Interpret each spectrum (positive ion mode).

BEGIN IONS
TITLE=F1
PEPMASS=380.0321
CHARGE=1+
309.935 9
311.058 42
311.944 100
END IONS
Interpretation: Reads as inorganic or metal-containing ion. Retention 15.4 min. Collision energy 35.

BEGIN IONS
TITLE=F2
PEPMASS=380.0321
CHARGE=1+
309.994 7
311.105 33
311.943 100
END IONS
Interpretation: Reads as inorganic or metal-containing ion. A better scan would help confirm this. Retention 15.4 min. Collision energy 35.

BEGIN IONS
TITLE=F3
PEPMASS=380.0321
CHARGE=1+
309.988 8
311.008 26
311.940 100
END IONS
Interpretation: Reads as inorganic or metal-containing ion. A better scan would help confirm this. Retention 15.3 min. Collision energy 35.

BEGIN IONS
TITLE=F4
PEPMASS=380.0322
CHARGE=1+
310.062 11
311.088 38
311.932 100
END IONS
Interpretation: Reads as inorganic or metal-containing ion. Retention 15.6 min. Collision energy 35.

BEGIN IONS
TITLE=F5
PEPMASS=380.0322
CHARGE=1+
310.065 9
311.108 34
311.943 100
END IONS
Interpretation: Reads as inorganic or metal-containing ion. A better scan would help confirm this. Retention 15.6 min. Collision energy 35.

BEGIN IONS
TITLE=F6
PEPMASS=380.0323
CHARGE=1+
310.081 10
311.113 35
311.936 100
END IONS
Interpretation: Reads as inorganic or metal-containing ion. A better scan would help confirm this. Retention 15.7 min. Collision energy 35.

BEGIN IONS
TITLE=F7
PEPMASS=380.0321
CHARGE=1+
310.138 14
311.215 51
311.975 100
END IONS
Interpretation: Reads as inorganic or metal-containing ion. A better scan would help confirm this. Retention 15.4 min. Collision energy 35.

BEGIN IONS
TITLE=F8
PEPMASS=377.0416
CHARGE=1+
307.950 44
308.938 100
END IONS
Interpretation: Reads as inorganic or metal-containing ion. A better scan would help confirm this. Retention 15.7 min. Collision energy 35.

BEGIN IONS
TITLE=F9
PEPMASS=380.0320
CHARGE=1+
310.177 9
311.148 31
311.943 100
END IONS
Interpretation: Reads as inorganic or metal-containing ion. A better scan would help confirm this. Retention 15.5 min. Collision energy 35.

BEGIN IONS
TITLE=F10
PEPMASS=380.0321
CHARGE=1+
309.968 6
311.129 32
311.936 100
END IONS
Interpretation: Reads as inorganic or metal-containing ion. A better scan would help confirm this. Retention 15.3 min. Collision energy 35.

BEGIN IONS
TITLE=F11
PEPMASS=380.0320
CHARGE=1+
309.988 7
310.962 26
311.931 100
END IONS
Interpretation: Reads as inorganic or metal-containing ion. A better scan would help confirm this. Retention 15.5 min. Collision energy 35.

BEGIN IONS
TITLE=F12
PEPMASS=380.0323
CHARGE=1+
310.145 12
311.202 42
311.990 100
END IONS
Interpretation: Reads as inorganic or metal-containing ion. A better scan would help confirm this. Retention 15.5 min. Collision energy 35.

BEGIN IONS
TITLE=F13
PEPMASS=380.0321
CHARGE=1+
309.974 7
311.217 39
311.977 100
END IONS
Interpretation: Reads as inorganic or metal-containing ion. A better scan would help confirm this. Retention 15.7 min. Collision energy 35.

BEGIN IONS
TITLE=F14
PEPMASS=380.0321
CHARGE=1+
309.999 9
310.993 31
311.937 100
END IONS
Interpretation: Reads as inorganic or metal-containing ion. A better scan would help confirm this. Retention 15.6 min. Collision energy 35.

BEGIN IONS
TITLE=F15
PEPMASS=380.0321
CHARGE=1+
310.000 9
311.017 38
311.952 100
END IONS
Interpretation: Reads as inorganic or metal-containing ion. A better scan would help confirm this. Retention 15.7 min. Collision energy 35.

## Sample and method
Source given for the study: Spinacia oleracea
Mass spectrometer: LTQ-FT (Thermo Fisher Scientific)
Sample: cultivar: Nihon; tissue: leaf; treatment: no film; organism: Spinacia oleracea
